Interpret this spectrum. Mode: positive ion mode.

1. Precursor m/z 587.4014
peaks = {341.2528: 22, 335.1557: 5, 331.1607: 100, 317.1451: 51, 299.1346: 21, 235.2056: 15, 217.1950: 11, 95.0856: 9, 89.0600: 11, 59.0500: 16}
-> Fragments with one fitting formula: 95.0856 C7H11+, 89.0600 C4H9O2+. Observed at 2047 s.

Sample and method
Organism or sample type: Bathymodiolus childressi
Mass spectrometer: Q Exactive
Preparation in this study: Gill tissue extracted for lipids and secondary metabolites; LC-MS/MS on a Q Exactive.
Run details: material: gill tissue
Project: Bathymodiolus comp
MassIVE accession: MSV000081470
